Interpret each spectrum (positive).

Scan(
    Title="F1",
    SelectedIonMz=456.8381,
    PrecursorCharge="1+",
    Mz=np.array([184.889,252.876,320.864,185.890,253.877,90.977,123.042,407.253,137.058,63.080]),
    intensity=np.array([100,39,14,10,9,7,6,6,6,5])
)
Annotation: Likely inorganic or metal-containing ion. Elutes at 7.3 min.

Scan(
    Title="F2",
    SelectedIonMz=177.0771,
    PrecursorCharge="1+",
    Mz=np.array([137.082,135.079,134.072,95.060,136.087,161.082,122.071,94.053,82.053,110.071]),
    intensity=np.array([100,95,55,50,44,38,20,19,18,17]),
    annotation=["","C7H9N3+•","C7H8N3+ (HNCO lost)","C5H7N2+ (C3H2N2O lost)","","","C6H8N3+ (C2HNO lost)","C5H6N2+•","","C5H8N3+ (C3HNO lost)"]
)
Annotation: Ion formula probably C8H9N4O+. Elutes at 7.5 min.

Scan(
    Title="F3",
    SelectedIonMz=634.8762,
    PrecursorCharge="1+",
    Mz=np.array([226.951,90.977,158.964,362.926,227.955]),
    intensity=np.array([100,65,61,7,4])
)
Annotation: Likely inorganic or metal-containing ion. Elutes at 8.2 min.

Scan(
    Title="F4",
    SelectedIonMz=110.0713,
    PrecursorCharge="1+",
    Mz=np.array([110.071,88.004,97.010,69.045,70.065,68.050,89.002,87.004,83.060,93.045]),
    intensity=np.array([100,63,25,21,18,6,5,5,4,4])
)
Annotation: Composition C5H8N3+; not identified further. This scan alone may not settle the call. Elutes at 8.3 min.

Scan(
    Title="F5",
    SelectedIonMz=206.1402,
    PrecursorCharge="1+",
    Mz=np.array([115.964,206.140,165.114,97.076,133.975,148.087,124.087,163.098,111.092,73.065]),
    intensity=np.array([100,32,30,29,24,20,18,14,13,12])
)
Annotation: Composition C10H16N5+; not identified further. This scan alone may not settle the call. Elutes at 8.3 min.

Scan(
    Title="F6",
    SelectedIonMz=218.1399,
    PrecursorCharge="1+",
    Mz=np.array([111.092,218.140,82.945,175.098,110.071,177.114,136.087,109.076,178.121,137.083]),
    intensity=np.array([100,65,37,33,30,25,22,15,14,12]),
    annotation=["C6H11N2+","precursor","","C9H11N4+ (C2H5N lost)","C5H8N3+","","C7H10N3+ (C4H6N2 lost)","C6H9N2+","C9H14N4+•","C6H9N4+ (C5H7N lost)"]
)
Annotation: Ion formula probably C11H16N5+. This ion alone may not settle the call. Elutes at 8.3 min.

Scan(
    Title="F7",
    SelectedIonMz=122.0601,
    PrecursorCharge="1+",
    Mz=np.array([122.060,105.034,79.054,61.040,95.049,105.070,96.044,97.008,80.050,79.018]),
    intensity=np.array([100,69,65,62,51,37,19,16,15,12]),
    annotation=["precursor","C7H5O+ (NH3 lost)","C6H7+ (HNCO lost)","","C6H7O+ (HCN lost)","","C5H6NO+ (C2H2 lost)","","C5H6N+ (C2H2O lost)","C5H3O+ (C2H5N lost)"]
)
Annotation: Tentatively Benzamide, NC(=O)c1ccccc1 (C7H7NO, [M+H]+). Elutes at 9.2 min.
Chance of each structure for C7H7NO [M+H]+: Benzamide, NC(=O)c1ccccc1: 51%; not listed: 49%

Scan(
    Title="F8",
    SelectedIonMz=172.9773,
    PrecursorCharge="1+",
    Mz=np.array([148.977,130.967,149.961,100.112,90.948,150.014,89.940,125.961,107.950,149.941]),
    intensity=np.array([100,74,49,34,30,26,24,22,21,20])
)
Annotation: Likely inorganic or metal-containing ion. Elutes at 9.6 min.

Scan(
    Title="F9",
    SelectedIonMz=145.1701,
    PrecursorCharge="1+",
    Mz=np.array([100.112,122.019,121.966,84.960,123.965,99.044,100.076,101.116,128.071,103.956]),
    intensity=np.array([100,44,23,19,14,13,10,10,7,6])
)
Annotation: C8H21N2+; most likely C8H20N2 as [M+H]+. No structure assigned. Some main peaks are unassigned, so the spectrum may be mixed. Elutes at 9.7 min.
